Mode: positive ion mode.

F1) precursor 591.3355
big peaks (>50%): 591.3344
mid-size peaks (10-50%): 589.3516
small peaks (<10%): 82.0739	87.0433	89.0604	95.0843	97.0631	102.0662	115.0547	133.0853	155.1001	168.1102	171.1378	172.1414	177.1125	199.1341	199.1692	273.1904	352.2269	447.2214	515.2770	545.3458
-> Low-mass fragments fit 115.0547 C9H7+, 89.0604 C4H9O2+, 87.0433 C4H7O2+. RT 221 s.

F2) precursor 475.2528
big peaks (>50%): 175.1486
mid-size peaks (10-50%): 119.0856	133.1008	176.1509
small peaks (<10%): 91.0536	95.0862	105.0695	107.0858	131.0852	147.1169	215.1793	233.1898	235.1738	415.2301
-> Best ion formula, uncertain: C23H39O10+. A better scan would help confirm this. RT 222 s.
Peaks: 91.0536 C7H7+; 95.0862 C7H11+; 105.0695 C8H9+; 107.0858 C8H11+; 119.0856 C9H11+; 133.1008 C10H13+; 175.1486 C13H19+; 215.1793 C16H23+; 233.1898 C16H25O+

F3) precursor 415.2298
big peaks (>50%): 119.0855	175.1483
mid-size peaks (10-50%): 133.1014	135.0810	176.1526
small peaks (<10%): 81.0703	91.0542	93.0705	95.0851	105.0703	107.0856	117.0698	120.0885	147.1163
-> Ion C21H35O8+, likely [M+H]+ of C21H34O8; structure open. A better scan would help confirm this. RT 223 s.
Peaks: 81.0703 C6H9+; 105.0703 C8H9+; 107.0856 C8H11+; 119.0855 C9H11+; 133.1014 C10H13+; 135.0810 C9H11O+; 147.1163 C11H15+; 175.1483 C13H19+

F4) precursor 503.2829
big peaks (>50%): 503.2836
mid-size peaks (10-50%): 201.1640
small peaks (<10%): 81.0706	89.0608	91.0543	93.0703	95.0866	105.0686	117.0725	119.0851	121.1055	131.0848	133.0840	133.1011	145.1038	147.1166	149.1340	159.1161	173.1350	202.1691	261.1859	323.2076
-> Best ion formula, uncertain: C21H39N6O8+. The call may need more than this one scan. RT 224 s.
Peaks: 81.0706 C6H9+; 91.0543 C7H7+; 93.0703 C7H9+; 95.0866 C7H11+; 119.0851 C9H11+; 131.0848 C10H11+; 133.1011 C10H13+; 147.1166 C11H15+; 159.1161 C12H15+; 201.1640 C15H21+; 261.1859 C17H25O2+; 503.2836 precursor

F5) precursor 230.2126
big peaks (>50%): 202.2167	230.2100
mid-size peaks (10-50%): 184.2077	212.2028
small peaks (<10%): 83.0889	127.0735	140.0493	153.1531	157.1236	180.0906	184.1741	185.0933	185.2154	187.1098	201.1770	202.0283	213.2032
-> Ion C13H28NO2+, likely [M+H]+ of C13H27NO2; structure open. A better scan would help confirm this. RT 226 s.
Peaks: 202.2167 C12H28NO+ (CO lost); 230.2100 precursor

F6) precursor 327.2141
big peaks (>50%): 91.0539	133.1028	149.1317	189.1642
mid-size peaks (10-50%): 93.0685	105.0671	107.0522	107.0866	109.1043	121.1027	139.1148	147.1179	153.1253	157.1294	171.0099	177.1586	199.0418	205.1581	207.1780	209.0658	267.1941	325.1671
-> Best ion formula, uncertain: C16H32NaO5+. RT 226 s.

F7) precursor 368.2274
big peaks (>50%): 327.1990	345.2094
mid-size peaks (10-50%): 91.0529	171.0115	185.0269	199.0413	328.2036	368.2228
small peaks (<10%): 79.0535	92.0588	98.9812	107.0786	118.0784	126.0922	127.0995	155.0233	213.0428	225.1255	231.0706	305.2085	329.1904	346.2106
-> Low-mass fragments fit 126.0922 C7H12NO+, 79.0535 C6H7+. RT 227 s.

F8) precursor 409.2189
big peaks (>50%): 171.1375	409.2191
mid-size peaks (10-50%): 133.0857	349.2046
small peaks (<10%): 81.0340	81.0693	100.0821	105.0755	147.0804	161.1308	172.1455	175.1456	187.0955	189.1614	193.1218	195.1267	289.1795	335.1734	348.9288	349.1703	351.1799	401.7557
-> Best ion formula, uncertain: C20H34NaO7+. A better scan would help confirm this. RT 228 s.
Peaks: 81.0340 C5H5O+; 133.0857 C6H13O3+; 147.0804 C10H11O+; 171.1375 C10H19O2+; 289.1795 C18H25O3+; 409.2191 precursor

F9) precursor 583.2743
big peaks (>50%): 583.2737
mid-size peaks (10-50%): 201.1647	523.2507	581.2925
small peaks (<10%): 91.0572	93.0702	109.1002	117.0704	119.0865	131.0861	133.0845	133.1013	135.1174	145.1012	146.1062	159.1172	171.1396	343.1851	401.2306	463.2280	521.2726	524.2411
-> Best ion formula, uncertain: C27H44NaO12+. A better scan would help confirm this. RT 229 s.
Peaks: 93.0702 C7H9+; 109.1002 C8H13+; 117.0704 C9H9+; 119.0865 C9H11+; 131.0861 C10H11+; 133.1013 C10H13+; 135.1174 C10H15+; 145.1012 C11H13+; 159.1172 C12H15+; 201.1647 C15H21+; 463.2280 C23H36NaO8+; 521.2726 C26H42NaO9+ (CH2O3 lost); 523.2507 C25H40NaO10+ (C2H4O2 lost); 583.2737 precursor

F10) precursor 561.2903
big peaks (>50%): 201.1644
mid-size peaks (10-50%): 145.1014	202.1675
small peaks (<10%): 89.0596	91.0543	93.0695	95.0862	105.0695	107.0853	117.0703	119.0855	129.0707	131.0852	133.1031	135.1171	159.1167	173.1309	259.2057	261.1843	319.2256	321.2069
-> Best ion formula, uncertain: C27H45O12+. Another ion of the same compound would help confirm this. RT 230 s.
Peaks: 91.0543 C7H7+; 93.0695 C7H9+; 95.0862 C7H11+; 107.0853 C8H11+; 117.0703 C9H9+; 119.0855 C9H11+; 131.0852 C10H11+; 135.1171 C10H15+; 145.1014 C11H13+; 159.1167 C12H15+; 201.1644 C15H21+; 259.2057 C18H27O+; 261.1843 C17H25O2+

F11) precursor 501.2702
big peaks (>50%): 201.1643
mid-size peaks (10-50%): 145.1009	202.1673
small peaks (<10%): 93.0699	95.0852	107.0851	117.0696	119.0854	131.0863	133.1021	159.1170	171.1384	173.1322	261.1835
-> Best ion formula, uncertain: C25H41O10+. RT 231 s.
Peaks: 95.0852 C7H11+; 107.0851 C8H11+; 117.0696 C9H9+; 119.0854 C9H11+; 131.0863 C10H11+; 145.1009 C11H13+; 159.1170 C12H15+; 171.1384 C10H19O2+; 173.1322 C13H17+; 201.1643 C15H21+

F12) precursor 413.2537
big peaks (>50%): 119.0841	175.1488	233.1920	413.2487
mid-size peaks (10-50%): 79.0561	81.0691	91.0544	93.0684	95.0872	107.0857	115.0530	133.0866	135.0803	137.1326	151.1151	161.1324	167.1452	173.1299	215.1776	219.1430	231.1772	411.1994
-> Neutral losses: C6H12O6 to 233.1920. Low-mass fragments fit 161.1324 C12H17+, 137.1326 C10H17+, 133.0866 C6H13O3+, 107.0857 C8H11+, 91.0544 C7H7+, 81.0691 C6H9+. RT 232 s.

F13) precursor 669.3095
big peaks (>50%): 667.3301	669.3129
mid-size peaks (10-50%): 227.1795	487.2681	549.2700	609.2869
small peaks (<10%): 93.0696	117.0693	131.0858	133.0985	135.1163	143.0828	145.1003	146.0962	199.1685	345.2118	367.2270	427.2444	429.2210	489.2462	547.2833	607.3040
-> Best ion formula, uncertain: C31H50NaO14+. A better scan would help confirm this. RT 232 s.

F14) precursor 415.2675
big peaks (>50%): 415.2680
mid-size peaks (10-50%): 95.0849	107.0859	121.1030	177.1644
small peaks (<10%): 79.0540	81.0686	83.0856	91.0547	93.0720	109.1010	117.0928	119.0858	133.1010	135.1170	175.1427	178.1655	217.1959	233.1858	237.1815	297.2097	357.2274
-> Low-mass fragments fit 135.1170 C10H15+, 133.1010 C10H13+, 119.0858 C9H11+, 109.1010 C8H13+, 107.0859 C8H11+, 95.0849 C7H11+, 91.0547 C7H7+, 83.0856 C6H11+, 79.0540 C6H7+. RT 241 s.

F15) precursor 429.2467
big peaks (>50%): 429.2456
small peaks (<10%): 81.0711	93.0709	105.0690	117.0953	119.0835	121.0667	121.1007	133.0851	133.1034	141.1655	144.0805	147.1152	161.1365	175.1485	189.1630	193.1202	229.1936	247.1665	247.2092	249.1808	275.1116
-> Low-mass fragments fit 144.0805 C10H10N+, 121.1007 C9H13+, 93.0709 C7H9+. RT 243 s.

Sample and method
Organism: Homo sapiens
Acquired on: maXis
Study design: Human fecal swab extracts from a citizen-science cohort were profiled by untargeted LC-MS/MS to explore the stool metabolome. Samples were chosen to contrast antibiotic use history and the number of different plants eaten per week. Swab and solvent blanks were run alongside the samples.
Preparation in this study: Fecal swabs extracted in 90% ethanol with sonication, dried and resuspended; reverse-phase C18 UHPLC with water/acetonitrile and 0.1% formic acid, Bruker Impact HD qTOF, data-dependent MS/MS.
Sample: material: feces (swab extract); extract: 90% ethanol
Study: AMG 500 09202016
